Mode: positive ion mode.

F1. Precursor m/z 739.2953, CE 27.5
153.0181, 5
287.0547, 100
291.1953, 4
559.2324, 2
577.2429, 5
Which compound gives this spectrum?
Ranked ion formulas (unconfirmed): C39H47O14+ 0.78. If right, neutral C39H46O14, [M+H]+. Under C39H47O14+: assigned ions: 577.2429 C33H37O9+, 291.1953 C18H27O3+, 287.0547 C15H11O6+, 153.0181 C7H5O4+.

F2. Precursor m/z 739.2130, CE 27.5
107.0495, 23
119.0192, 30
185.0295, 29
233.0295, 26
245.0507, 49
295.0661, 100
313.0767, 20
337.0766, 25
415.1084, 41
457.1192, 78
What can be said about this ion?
Ranked ion formulas (unconfirmed): C26H43O24+ 0.82; C39H35N2O13+ 0.15. If right, neutral C26H42O24, [M+H]+. Under C26H43O24+: fragment formulas: 457.1192 C16H25O15+, 415.1084 C14H23O14+, 337.0766 C12H17O11+, 313.0767 C10H17O11+, 295.0661 C10H15O10+, 245.0507 C6H13O10+, 233.0295 C8H9O8+, 185.0295 C4H9O8+, 107.0495 C7H7O+. Neutral losses: C12H20O10 to 415.1084.

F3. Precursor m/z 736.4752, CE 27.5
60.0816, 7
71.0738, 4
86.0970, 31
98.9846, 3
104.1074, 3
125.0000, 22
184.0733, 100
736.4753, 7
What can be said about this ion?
Ranked ion formulas (unconfirmed): C37H71NO11P+ 0.39. Low-mass fragments fit 86.0970 C5H12N+.

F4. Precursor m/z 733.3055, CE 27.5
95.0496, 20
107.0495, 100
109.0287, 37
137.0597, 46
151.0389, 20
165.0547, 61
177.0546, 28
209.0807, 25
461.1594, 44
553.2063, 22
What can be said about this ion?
Low-mass fragments fit 151.0389 C8H7O3+, 109.0287 C6H5O2+, 107.0495 C7H7O+, 95.0496 C6H7O+.

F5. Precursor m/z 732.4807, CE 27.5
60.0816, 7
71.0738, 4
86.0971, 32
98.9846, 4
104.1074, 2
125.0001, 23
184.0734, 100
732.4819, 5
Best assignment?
Ranked ion formulas (unconfirmed): C38H71NO10P+ 0.84. If right, neutral C38H70NO10P, [M+H]+. Under C38H71NO10P+: assigned ions: 184.0734 C5H15NO4P+, 125.0001 C2H6O4P+, 86.0971 C5H12N+, 60.0816 C3H10N+.

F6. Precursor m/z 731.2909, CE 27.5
107.0495, 63 [C7H7O+]
109.0288, 100 [C6H5O2+]
131.0492, 27 [C9H7O+]
137.0597, 78 [C8H9O2+]
139.0390, 33 [C7H7O3+]
149.0597, 31 [C9H9O2+]
151.0390, 25 [C8H7O3+]
165.0547, 55 [C9H9O3+]
177.0547, 71 [C10H9O3+]
209.0808, 46 [C11H13O4+]
What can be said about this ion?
Ion formula probably C37H47O15+. Confidence 0.59.

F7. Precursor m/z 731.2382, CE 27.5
95.0496, 64 [C6H7O+]
107.0495, 51 [C7H7O+]
109.0286, 24 [C6H5O2+]
123.0442, 15 [C7H7O2+]
125.0234, 28 [C6H5O3+]
149.0597, 16 [C9H9O2+]
151.0389, 100 [C8H7O3+]
177.0546, 31 [C10H9O3+]
195.0651, 75 [C10H11O4+]
213.0754, 21 [C10H13O5+]
Annotation?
Ion formula probably C32H43O19+. Confidence 0.87.

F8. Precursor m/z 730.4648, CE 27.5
60.0816, 6 [C3H10N+]
71.0737, 4
86.0970, 32 [C5H12N+]
98.9846, 3
104.1073, 2
124.9999, 22 [C2H6O4P+]
184.0732, 100 [C5H15NO4P+]
730.4649, 3 [C38H69NO10P+ (precursor)]
What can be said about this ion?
Probably PC 30:4;O2, C38H69NO10P, as [M]+. Confidence 0.86.

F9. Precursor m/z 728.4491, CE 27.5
60.0816, 6 [C3H10N+]
71.0737, 3
86.0970, 32 [C5H12N+]
98.9846, 4
104.1074, 3
125.0000, 22 [C2H6O4P+]
184.0733, 100 [C5H15NO4P+]
728.4494, 3 [C38H67NO10P+ (precursor)]
What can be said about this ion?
Tentatively the lipid PS 32:4 (C38H66NO10P, [M+H]+). Confidence 0.67.

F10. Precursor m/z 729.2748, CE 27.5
111.0445, 17 [C6H7O2+]
125.0600, 18 [C7H9O2+]
137.0598, 16 [C8H9O2+]
153.0546, 78 [C8H9O3+]
167.0704, 60 [C9H11O3+]
251.1067, 15 [C17H15O2+]
307.0962, 38 [C19H15O4+]
339.1228, 100 [C20H19O5+]
341.1383, 18 [C20H21O5+]
351.1227, 36 [C21H19O5+]
Annotation?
Ion formula probably C37H45O15+. Confidence 0.83.

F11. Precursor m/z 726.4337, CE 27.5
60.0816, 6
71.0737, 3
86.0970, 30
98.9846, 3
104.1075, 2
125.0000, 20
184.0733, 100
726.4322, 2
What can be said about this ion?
Ranked ion formulas (unconfirmed): C38H65NO10P+ 0.59; C43H61NNaO7+ 0.16. If right, neutral C38H64NO10P, [M+H]+. Under C38H65NO10P+: assigned ions: 184.0733 C5H15NO4P+, 125.0000 C2H6O4P+, 86.0970 C5H12N+, 60.0816 C3H10N+.

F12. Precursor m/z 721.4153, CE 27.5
67.0551, 73 [C5H7+]
79.0549, 75 [C6H7+]
81.0342, 100 [C5H5O+]
81.0705, 82 [C6H9+]
91.0548, 71 [C7H7+]
93.0704, 70 [C7H9+]
105.0703, 64 [C8H9+]
119.0858, 42 [C9H11+]
131.0855, 39 [C10H11+]
275.2006, 58 [C18H27O2+]
Best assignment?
Likely formula C39H60O12 ([M+H]+, ion C39H61O12+). Confidence 0.75.

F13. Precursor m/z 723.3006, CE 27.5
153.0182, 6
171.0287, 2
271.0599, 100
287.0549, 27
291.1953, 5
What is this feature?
Ranked ion formulas (unconfirmed): C39H47O13+ 0.73. If right, neutral C39H46O13, [M+H]+. Under C39H47O13+: main product ions: 291.1953 C18H27O3+, 287.0549 C15H11O6+, 271.0599 C15H11O5+, 153.0182 C7H5O4+.

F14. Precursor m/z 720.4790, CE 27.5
60.0816, 6 [C3H10N+]
71.0736, 3
86.0970, 29 [C5H12N+]
98.9846, 3
104.1073, 2
124.9999, 19 [C2H6O4P+]
184.0732, 100 [C5H15NO4P+]
720.4803, 6 [C37H71NO10P+ (precursor)]
Which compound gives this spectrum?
Ion formula probably C37H71NO10P+. Likely class: Glycerophospholipids. Confidence 0.75.

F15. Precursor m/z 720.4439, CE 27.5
60.0816, 6 [C3H10N+]
71.0737, 3
86.0970, 31 [C5H12N+]
98.9846, 3
104.1073, 2
124.9999, 20 [C2H6O4P+]
184.0733, 100 [C5H15NO4P+]
720.4439, 5 [C36H67NO11P+ (precursor)]
What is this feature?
Probably PC 28:3;O3, C36H66NO11P, as [M+H]+. Confidence 0.74.

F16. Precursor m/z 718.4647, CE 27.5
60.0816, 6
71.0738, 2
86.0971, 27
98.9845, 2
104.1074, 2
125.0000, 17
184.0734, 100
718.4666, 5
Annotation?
Ranked ion formulas (unconfirmed): C37H69NO10P+ 0.70. If right, neutral C37H68NO10P, [M+H]+. Under C37H69NO10P+: main product ions: 184.0734 C5H15NO4P+, 125.0000 C2H6O4P+, 86.0971 C5H12N+, 60.0816 C3H10N+.

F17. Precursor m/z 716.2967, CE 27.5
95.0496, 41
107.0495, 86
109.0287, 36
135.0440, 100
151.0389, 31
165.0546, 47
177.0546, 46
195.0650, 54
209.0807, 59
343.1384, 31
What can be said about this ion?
Low-mass fragments fit 151.0389 C8H7O3+, 109.0287 C6H5O2+, 107.0495 C7H7O+, 95.0496 C6H7O+.

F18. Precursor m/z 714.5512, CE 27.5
67.0551, 13 [C5H7+]
79.0549, 10 [C6H7+]
81.0705, 11 [C6H9+]
91.0547, 8 [C7H7+]
93.0705, 9 [C7H9+]
94.0657, 16 [C6H8N+]
250.2528, 9 [C17H32N+]
262.2531, 100 [C18H32N+]
516.4780, 27 [C34H62NO2+]
534.4878, 14 [C34H64NO3+]
Best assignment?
Tentatively the lipid HexCer 34:2;O3 (C40H75NO9, [M+H]+). Confidence 0.61.

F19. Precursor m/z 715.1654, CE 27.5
153.0183, 6 [C7H5O4+]
286.0472, 6
385.0702, 5
401.1021, 7 [C24H17O6+]
521.0876, 5 [C30H17O9+]
537.0820, 16 [C30H17O10+]
538.0870, 2
553.1130, 100 [C31H21O10+]
554.1154, 3
Best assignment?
Likely formula C37H30O15 ([M+H]+, ion C37H31O15+). Confidence 0.72.

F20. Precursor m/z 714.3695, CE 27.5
67.0551, 24 [C5H7+]
79.0549, 23 [C6H7+]
91.0548, 23 [C7H7+]
95.0497, 88 [C6H7O+]
151.0391, 98 [C8H7O3+]
165.0548, 100 [C9H9O3+]
223.1331, 27 [C13H19O3+]
225.0759, 53 [C11H13O5+]
275.2006, 81 [C18H27O2+]
293.2111, 58 [C18H29O3+]
Which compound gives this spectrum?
Ion formula probably C35H56NO14+. Confidence 0.59.

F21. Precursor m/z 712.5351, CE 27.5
67.0550, 9 [C5H7+]
91.0548, 14 [C7H7+]
94.0657, 23 [C6H8N+]
105.0702, 10 [C8H9+]
231.2113, 9 [C17H27+]
248.2375, 10 [C17H30N+]
260.2374, 100 [C18H30N+]
278.2477, 9 [C18H32NO+]
514.4617, 11 [C34H60NO2+]
532.4722, 25 [C34H62NO3+]
What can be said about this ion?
Tentatively the lipid HexCer 34:3;O3 (C40H73NO9, [M+H]+). Confidence 0.68.

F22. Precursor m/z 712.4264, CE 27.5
67.0550, 35 [C5H7+]
79.0549, 36 [C6H7+]
81.0705, 34 [C6H9+]
91.0548, 20 [C7H7+]
93.0704, 43 [C7H9+]
95.0860, 20 [C7H11+]
107.0859, 20 [C8H11+]
283.1539, 100 [C15H23O5+]
307.2268, 54 [C19H31O3+]
515.3366, 33 [C31H47O6+]
Annotation?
Likely formula C37H58O12 ([M+NH4]+, ion C37H62NO12+). Confidence 0.85.

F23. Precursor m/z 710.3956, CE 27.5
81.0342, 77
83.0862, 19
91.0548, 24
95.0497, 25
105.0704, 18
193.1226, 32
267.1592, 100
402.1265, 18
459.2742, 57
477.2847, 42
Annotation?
Low-mass fragments fit 105.0704 C8H9+, 95.0497 C6H7O+, 91.0548 C7H7+, 83.0862 C6H11+, 81.0342 C5H5O+.

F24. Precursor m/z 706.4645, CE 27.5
60.0816, 6 [C3H10N+]
71.0737, 3
86.0970, 28 [C5H12N+]
98.9846, 3
104.1073, 2
125.0000, 19 [C2H6O4P+]
184.0733, 100 [C5H15NO4P+]
706.4648, 7 [C36H69NO10P+ (precursor)]
What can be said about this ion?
The ion is C36H69NO10P+. Likely class: Glycerophospholipids. Confidence 0.98.

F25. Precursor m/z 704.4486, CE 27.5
60.0816, 7 [C3H10N+]
71.0737, 4
86.0970, 33 [C5H12N+]
98.9845, 3
104.1073, 3
124.9999, 22 [C2H6O4P+]
184.0732, 100 [C5H15NO4P+]
704.4491, 10 [C36H67NO10P+ (precursor)]
Best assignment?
Tentatively the lipid PC 28:3;O2 (C36H66NO10P, [M+H]+). Confidence 0.66.

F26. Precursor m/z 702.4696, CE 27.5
60.0816, 7 [C3H10N+]
71.0737, 4
86.0970, 33 [C5H12N+]
98.9846, 3
104.1073, 3
124.9999, 22 [C2H6O4P+]
184.0733, 100 [C5H15NO4P+]
702.4700, 6 [C37H69NO9P+ (precursor)]
Which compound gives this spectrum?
Ion formula probably C37H69NO9P+.

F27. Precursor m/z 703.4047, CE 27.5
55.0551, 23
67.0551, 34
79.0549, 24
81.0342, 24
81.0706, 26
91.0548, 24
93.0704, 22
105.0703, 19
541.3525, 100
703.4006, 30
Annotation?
Neutral losses: C6H10O5 to 541.3525. Low-mass fragments fit 105.0703 C8H9+, 93.0704 C7H9+, 91.0548 C7H7+, 81.0706 C6H9+, 79.0549 C6H7+.

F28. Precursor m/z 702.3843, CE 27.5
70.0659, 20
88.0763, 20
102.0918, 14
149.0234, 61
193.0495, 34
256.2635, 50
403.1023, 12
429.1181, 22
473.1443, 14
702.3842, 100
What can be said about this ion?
Ranked ion formulas (unconfirmed): C38H56NO11+ 0.82. If right, neutral C38H55NO11, [M+H]+. Under C38H56NO11+: fragments: 473.1443 C24H25O10+, 429.1181 C22H21O9+, 403.1023 C20H19O9+, 256.2635 C16H34NO+, 193.0495 C10H9O4+, 149.0234 C8H5O3+, 102.0918 C5H12NO+, 88.0763 C4H10NO+, 70.0659 C4H8N+.

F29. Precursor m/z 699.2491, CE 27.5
67.0551, 11 [C5H7+]
109.0289, 7 [C6H5O2+]
109.1016, 28 [C8H13+]
127.0393, 7 [C6H7O3+]
135.0441, 16 [C8H7O2+]
137.0962, 54 [C9H13O+]
145.0284, 11 [C9H5O2+]
163.0390, 100 [C9H7O3+]
165.0912, 43 [C10H13O2+]
201.1122, 11 [C10H17O4+]
Identity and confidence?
Ion formula probably C32H43O17+. Confidence 0.83.

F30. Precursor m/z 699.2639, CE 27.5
137.0597, 22 [C8H9O2+]
153.0546, 39 [C8H9O3+]
167.0703, 100 [C9H11O3+]
169.0763, 18
175.0754, 37 [C11H11O2+]
187.0752, 18 [C12H11O2+]
307.0962, 19 [C19H15O4+]
319.0962, 18 [C20H15O4+]
339.1227, 72 [C20H19O5+]
351.1223, 61 [C21H19O5+]
Which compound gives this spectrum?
Ion formula probably C36H43O14+. Confidence 0.59.

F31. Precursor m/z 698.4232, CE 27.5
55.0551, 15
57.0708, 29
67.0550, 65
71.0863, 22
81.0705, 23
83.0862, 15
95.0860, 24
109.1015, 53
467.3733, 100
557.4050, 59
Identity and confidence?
Neutral losses: C2H8NO4P to 557.4050. Low-mass fragments fit 109.1015 C8H13+, 95.0860 C7H11+, 83.0862 C6H11+, 81.0705 C6H9+.

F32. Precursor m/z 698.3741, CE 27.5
67.0550, 26 [C5H7+]
79.0549, 36 [C6H7+]
81.0706, 40 [C6H9+]
93.0705, 28 [C7H9+]
107.0495, 100 [C7H7O+]
109.0288, 38 [C6H5O2+]
165.0548, 75 [C9H9O3+]
209.0807, 33 [C11H13O4+]
227.0905, 27
275.2000, 36
Annotation?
Ion formula probably C35H56NO13+. Confidence 0.89.

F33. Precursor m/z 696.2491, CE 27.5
85.0290, 40 [C4H5O2+]
146.0600, 34 [C9H8NO+]
178.0863, 100 [C10H12NO2+]
308.1126, 16 [C15H18NO6+]
326.1233, 10 [C15H20NO7+]
368.1334, 11
452.1560, 11 [C21H26NO10+]
470.1655, 26 [C21H28NO11+]
488.1761, 42 [C21H30NO12+]
696.2487, 71 [C32H42NO16+ (precursor)]
What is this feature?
Ion formula probably C32H42NO16+. Confidence 0.88.

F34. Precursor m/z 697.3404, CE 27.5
61.0292, 4 [C2H5O2+]
67.0550, 3 [C5H7+]
81.0342, 5 [C5H5O+]
81.0705, 3 [C6H9+]
85.0290, 7 [C4H5O2+]
91.0546, 4 [C7H7+]
97.0290, 4 [C5H5O2+]
137.0597, 5 [C8H9O2+]
469.2052, 12 [C21H34NaO10+]
697.3404, 100 [C33H54NaO14+ (precursor)]
Which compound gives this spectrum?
Tentatively the lipid MGDG 24:4;O4 (C33H54O14, [M+Na]+). Confidence 0.51.

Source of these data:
Species named by the depositors: Lonicera japonica
Instrument: Q Exactive
Study: Reference metabolome of Lonicera japonica, several tissues, redundant spectra removed
